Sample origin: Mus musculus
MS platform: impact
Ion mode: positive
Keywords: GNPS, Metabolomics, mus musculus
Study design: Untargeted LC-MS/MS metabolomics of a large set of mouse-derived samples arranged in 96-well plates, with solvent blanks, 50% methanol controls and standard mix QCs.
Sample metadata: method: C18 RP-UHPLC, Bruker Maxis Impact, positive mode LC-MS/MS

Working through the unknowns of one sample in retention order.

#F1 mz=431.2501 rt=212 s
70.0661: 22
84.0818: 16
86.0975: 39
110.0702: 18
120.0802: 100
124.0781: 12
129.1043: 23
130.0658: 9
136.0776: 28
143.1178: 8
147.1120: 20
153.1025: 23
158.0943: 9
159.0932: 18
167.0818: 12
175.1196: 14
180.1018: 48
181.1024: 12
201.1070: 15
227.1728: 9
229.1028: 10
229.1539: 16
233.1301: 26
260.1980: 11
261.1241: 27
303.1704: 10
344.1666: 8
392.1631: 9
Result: Fragments with one fitting formula: 167.0818 C8H11N2O2+, 153.1025 C8H13N2O+, 143.1178 C7H15N2O+.

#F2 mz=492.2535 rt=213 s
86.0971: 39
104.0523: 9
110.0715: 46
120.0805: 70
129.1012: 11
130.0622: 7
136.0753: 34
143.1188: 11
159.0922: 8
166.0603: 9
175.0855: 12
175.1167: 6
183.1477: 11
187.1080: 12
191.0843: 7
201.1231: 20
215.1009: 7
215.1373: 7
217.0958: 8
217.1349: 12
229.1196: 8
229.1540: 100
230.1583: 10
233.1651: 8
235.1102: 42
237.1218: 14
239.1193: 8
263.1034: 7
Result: Best ion formula, uncertain: C24H35N4O7+. The selected precursor is its M+1 isotope peak.

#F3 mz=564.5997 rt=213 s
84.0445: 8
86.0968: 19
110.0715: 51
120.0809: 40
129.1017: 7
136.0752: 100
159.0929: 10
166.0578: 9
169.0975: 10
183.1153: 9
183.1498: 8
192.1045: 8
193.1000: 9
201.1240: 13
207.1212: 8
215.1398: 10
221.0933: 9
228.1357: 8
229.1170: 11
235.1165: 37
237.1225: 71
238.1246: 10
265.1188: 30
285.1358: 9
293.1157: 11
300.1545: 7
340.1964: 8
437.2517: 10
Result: Fragments with one fitting formula: 169.0975 C8H13N2O2+, 110.0715 C5H8N3+, 86.0968 C5H12N+, 84.0445 C4H6NO+. Commonly read as 110.0715 (histidine immonium), 86.0968 (leucine or isoleucine immonium), though other structures fit.
